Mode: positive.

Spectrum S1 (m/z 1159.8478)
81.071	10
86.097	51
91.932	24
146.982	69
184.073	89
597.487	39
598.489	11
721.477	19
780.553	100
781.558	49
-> Fragments with one fitting formula: 86.097 C5H12N+, 81.071 C6H9+. No confident formula. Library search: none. tR 12.6 min.

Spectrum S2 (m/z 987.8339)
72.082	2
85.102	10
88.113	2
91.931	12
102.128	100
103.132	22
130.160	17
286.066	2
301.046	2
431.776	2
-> Best ion formula, uncertain: C63H112NaO6+. Another ion of the same compound would help confirm this. Some main peaks are unassigned, so the spectrum may be mixed. tR 16.5 min.

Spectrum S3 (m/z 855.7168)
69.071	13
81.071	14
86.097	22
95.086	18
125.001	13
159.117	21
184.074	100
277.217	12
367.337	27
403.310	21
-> Fragments with one fitting formula: 95.086 C7H11+, 86.097 C5H12N+, 81.071 C6H9+, 69.071 C5H9+. No confident formula. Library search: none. tR 15.2 min.

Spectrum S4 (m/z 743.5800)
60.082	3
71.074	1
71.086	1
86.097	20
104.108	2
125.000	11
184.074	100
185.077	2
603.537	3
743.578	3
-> Likely the lipid PC O-34:3 (C42H80NO7P, [M+H]+). What was isolated is the M+1 isotope of that ion. (p = 0.78). tR 13.6 min.

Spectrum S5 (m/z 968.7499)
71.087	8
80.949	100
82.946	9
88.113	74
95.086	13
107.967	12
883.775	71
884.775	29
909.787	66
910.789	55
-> Fragments with one fitting formula: 95.086 C7H11+, 88.113 C5H14N+, 71.087 C5H11+. No confident formula. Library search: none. tR 17.1 min.

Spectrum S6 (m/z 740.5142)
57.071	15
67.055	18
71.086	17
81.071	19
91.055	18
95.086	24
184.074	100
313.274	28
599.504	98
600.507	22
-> Fragments with one fitting formula: 95.086 C7H11+, 91.055 C7H7+, 81.071 C6H9+, 71.086 C5H11+, 67.055 C5H7+, 57.071 C4H9+. No confident formula. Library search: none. tR 12.5 min.

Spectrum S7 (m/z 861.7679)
67.055	79	C5H7+
69.071	58	C5H9+
81.071	100	C6H9+
83.086	43	C6H11+
95.086	100	C7H11+
109.102	50	C8H13+
561.489	56
563.504	79
564.509	48
575.505	46
-> Best ion formula, uncertain: C53H101N2O6+. Another ion of the same compound would help confirm this. (p = 0.83). tR 16.3 min.

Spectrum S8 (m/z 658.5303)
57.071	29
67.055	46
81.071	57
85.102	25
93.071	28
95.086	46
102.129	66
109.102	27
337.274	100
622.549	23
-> Fragments with one fitting formula: 109.102 C8H13+, 102.129 C6H16N+, 95.086 C7H11+, 93.071 C7H9+, 85.102 C6H13+, 81.071 C6H9+, 67.055 C5H7+, 57.071 C4H9+. Tentative formulas, best first: C37H72NO8+ 0.16. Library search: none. tR 13.0 min.

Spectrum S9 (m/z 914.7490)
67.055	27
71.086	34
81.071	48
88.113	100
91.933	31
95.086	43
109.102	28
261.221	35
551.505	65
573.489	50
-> Fragments with one fitting formula: 109.102 C8H13+, 95.086 C7H11+, 88.113 C5H14N+, 81.071 C6H9+, 71.086 C5H11+, 67.055 C5H7+. No confident formula. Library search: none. tR 15.7 min.

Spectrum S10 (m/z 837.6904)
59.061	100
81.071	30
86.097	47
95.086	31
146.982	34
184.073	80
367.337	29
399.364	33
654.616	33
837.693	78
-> Fragments with one fitting formula: 95.086 C7H11+, 86.097 C5H12N+, 81.071 C6H9+, 59.061 C2H7N2+. No confident formula. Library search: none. tR 16.1 min.

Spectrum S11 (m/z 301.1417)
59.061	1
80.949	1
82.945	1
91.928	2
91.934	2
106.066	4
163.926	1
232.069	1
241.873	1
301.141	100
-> Fragments with one fitting formula: 106.066 C7H8N+, 59.061 C2H7N2+. No confident formula. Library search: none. tR 18.9 min.

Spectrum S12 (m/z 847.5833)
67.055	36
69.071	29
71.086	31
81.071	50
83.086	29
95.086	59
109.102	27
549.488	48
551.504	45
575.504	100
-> Fragments with one fitting formula: 109.102 C8H13+, 95.086 C7H11+, 83.086 C6H11+, 81.071 C6H9+, 71.086 C5H11+, 69.071 C5H9+, 67.055 C5H7+. No confident formula. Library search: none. tR 16.5 min.

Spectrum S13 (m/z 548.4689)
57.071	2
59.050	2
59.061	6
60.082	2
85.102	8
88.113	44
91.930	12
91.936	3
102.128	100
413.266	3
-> Fragments with one fitting formula: 102.128 C6H16N+, 88.113 C5H14N+, 85.102 C6H13+. Tentative formulas, best first: C34H62NO4+ 0.59. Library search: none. tR 19.0 min.

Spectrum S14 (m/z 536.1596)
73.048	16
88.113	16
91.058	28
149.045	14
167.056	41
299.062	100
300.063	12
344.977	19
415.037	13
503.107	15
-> Reads as siloxane background ion. (p = 0.95). tR 12.4 min.

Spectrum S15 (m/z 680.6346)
59.050	13	C3H7O+
91.930	50
107.086	13	C8H11+
147.117	13	C11H15+
369.354	17	C27H45+
383.142	16
383.367	100	C28H47+
439.204	31
495.266	39
663.454	34
-> Likely formula C46H78O2 ([M+NH4]+, ion C46H82NO2+). Class: Steroids and steroid derivatives. (p = 0.80). tR 17.1 min.
Ranked candidates for C46H78O2 [M+NH4]+: CCC=CCC=CCC=CCCCCCCCC(=O)OC1CCC2(C)C(CCC3C2CCC2(C)C(C(C)CCC(C)C(C)C)CCC32)C1: 0.10 | CCCCCCC=CCCCCCCCCCC(=O)OC1CCC2(C)C(=CCC3C2CCC2(C)C(C(C)C=CC(C)C(C)C)CCC32)C1: 0.09 | CCC=CCC=CCCCCCCCCCC(=O)OC1CCC2(C)C(=CCC3C2CCC2(C)C(C(C)CCC(CC)C(C)C)CCC32)C1: 0.05 | CCCCCC=CCC=CCCCCCCCC(=O)OC1CCC2(C)C(=CCC3C2CCC2(C)C(C(C)CCCCC(C)C)CCC32)C1: 0.05 | CCCCCCC=CC=CCCCCCCCC(=O)OC1CCC2(C)C(=CCC3C2CCC2(C)C(C(C)CCC(C)C(C)C)CCC32)C1: 0.04 | other: 0.67

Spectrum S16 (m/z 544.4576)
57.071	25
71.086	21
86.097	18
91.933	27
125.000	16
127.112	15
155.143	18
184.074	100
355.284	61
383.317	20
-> Fragments with one fitting formula: 86.097 C5H12N+, 71.086 C5H11+, 57.071 C4H9+. No confident formula. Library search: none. tR 13.0 min.

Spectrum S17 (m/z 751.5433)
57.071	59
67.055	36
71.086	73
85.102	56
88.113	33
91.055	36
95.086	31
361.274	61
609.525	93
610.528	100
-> Ion formula C43H77NO7P+; adduct and structure open. Class: Glycerophospholipids. What was isolated is the M+1 isotope of that ion. (p = 0.96). tR 12.8 min.

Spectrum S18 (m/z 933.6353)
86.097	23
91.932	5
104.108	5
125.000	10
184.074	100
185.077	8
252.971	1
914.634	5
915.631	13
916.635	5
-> Mass differences fit H2O to 915.631. Fragments with one fitting formula: 104.108 C5H14NO+, 86.097 C5H12N+. No confident formula. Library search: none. tR 13.6 min.

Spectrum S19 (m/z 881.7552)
71.086	47	C5H11+
81.071	38	C6H9+
85.102	32	C6H13+
95.086	55	C7H11+
109.102	28	C8H13+
579.536	100
580.539	58
607.568	43
608.568	26
881.755	63	C55H102NaO6+ (precursor)
-> Best ion formula, uncertain: C55H102NaO6+. (p = 0.72). tR 17.3 min.

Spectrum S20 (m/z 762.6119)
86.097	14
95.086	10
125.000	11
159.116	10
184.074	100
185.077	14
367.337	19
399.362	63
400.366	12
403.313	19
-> Fragments with one fitting formula: 95.086 C7H11+, 86.097 C5H12N+. No confident formula. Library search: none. tR 15.7 min.

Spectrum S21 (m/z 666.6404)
59.061	32
60.045	100	C2H6NO+
91.930	21
102.128	26	C6H16N+
264.269	46	C18H34N+
282.280	55	C18H36NO+
300.290	33	C18H38NO2+
648.630	79	C42H82NO3+
649.632	23
666.640	72	C42H84NO4+ (precursor)
-> A weak lead: Cer 42:1;O3, C42H83NO4, [M+H]+. (p = 0.51). tR 14.3 min.

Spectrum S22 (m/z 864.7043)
67.055	62	C5H7+
69.071	40	C5H9+
79.055	42	C6H7+
81.071	82	C6H9+
91.055	42	C7H7+
93.071	40	C7H9+
95.086	90	C7H11+
107.086	38	C8H11+
109.102	44	C8H13+
367.337	100	C27H43+
-> Best ion formula, uncertain: C55H94NO6+. (p = 0.57). tR 15.2 min.

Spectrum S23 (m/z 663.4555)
57.071	29	C4H9+
91.933	30
327.078	62	C18H16O4P+
383.141	42	C22H24O4P+
439.204	67	C26H32O4P+
495.266	100	C30H40O4P+
496.270	22
551.334	29	C34H48O4P+
607.391	34	C38H56O4P+
663.461	36	C42H64O4P+ (precursor)
-> [M+H]+ of C42H63O4P; probably Tris(2,4-di-tert-butylphenyl)phosphate, CC(C)(C)c1ccc(OP(=O)(Oc2ccc(C(C)(C)C)cc2C(C)(C)C)Oc2ccc(C(C)(C)C)cc2C(C)(C)C)c(C(C)(C)C)c1 or a near isomer. Class: Organic phosphoric acids and derivatives. (p = 0.77). tR 17.0 min.
Ranked candidates for C42H63O4P [M+H]+: Tris(2,4-di-tert-butylphenyl)phosphate, CC(C)(C)c1ccc(OP(=O)(Oc2ccc(C(C)(C)C)cc2C(C)(C)C)Oc2ccc(C(C)(C)C)cc2C(C)(C)C)c(C(C)(C)C)c1: 0.44 | other: 0.56

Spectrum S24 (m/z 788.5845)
59.061	2
60.082	4
73.029	2
86.097	22	C5H12N+
125.000	13
184.074	100
185.077	6
186.079	2
730.538	2
788.585	5
-> Best ion formula, uncertain: C42H83N3O8P+. (p = 0.67). tR 12.1 min.

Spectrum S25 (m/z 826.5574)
60.082	4	C3H10N+
86.097	20	C5H12N+
87.100	2
104.108	2
125.000	11
184.074	100
185.077	10
186.079	2
767.577	5
768.587	2
-> Best ion formula, uncertain: C43H82NNaO10P+. Another ion of the same compound would help confirm this. (p = 0.87). tR 12.7 min.

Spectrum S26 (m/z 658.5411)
57.071	25	C4H9+
67.055	25	C5H7+
71.086	15	C5H11+
85.102	12	C6H13+
91.931	37
93.071	12	C7H9+
95.086	11	C7H11+
131.086	22	C10H11+
313.274	100	C19H37O3+
314.277	13
-> Best ion formula, uncertain: C41H72NO5+. (p = 0.74). tR 13.3 min.

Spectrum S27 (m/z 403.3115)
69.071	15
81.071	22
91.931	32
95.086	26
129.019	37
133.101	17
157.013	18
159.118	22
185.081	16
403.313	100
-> Fragments with one fitting formula: 159.118 C12H15+, 95.086 C7H11+, 81.071 C6H9+, 69.071 C5H9+. No confident formula. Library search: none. tR 14.8 min.

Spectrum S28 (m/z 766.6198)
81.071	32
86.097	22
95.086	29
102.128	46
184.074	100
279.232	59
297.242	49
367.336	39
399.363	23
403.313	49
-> Fragments with one fitting formula: 102.128 C6H16N+, 95.086 C7H11+, 86.097 C5H12N+, 81.071 C6H9+. No confident formula. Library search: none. tR 13.9 min.

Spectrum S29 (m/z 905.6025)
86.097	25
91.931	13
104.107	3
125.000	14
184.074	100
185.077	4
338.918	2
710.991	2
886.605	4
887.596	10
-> Best ion formula, uncertain: C51H87NO10P+. What was isolated is the M+1 isotope of that ion. (p = 0.66). tR 13.1 min.

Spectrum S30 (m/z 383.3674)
59.061	32
81.071	100	C6H9+
91.932	45
95.086	62	C7H11+
103.076	97
109.102	41	C8H13+
135.117	41	C10H15+
147.117	41	C11H15+
161.132	48	C12H17+
383.370	87	C28H47+ (precursor)
-> Ion formula C28H47+; adduct and structure open. Class: Steroids and steroid derivatives. This scan alone may not settle the call. (p = 0.98). tR 17.1 min.
Ranked candidates: Campesterol, CC(C)C(C)CCC(C)C1CCC2C3CC=C4CC(O)CCC4(C)C3CCC12C as [M+H-H2O]+: 0.23 | 6alpha-hydroxycampestanol, CC(C)C(C)CCC(C)C1CCC2C3CC(O)C4CC(O)CCC4(C)C3CCC12C as [M+H-2H2O]+: 0.03 | other: 0.74

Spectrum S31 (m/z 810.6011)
59.061	57
60.082	4
86.097	21	C5H12N+
95.086	4
125.000	10	C2H6O4P+
146.982	4
184.074	100	C5H15NO4P+
185.077	3
367.335	3
810.604	8	C46H85NO8P+ (precursor)
-> Likely formula C46H84NO8P ([M+H]+, ion C46H85NO8P+). Class: Glycerophospholipids. This scan alone may not settle the call. (p = 0.85). tR 16.1 min.

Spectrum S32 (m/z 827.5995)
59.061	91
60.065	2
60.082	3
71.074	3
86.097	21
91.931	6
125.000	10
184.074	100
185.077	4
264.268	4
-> Fragments with one fitting formula: 86.097 C5H12N+, 59.061 C2H7N2+. No confident formula. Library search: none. tR 14.8 min.

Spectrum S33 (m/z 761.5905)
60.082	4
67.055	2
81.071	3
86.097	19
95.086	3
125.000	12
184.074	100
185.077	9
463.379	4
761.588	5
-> Likely the lipid PC 34:1 (C42H82NO8P, [M+H]+). What was isolated is the M+1 isotope of that ion. (p = 0.84). tR 14.8 min.

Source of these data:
Species: Homo sapiens
MS platform: Q-Exactive
Preparation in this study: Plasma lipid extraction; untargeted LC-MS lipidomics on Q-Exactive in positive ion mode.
Run details: method: positive mode LC-MS, Q-Exactive; clinical group: early-stage lung cancer; material: plasma
Title: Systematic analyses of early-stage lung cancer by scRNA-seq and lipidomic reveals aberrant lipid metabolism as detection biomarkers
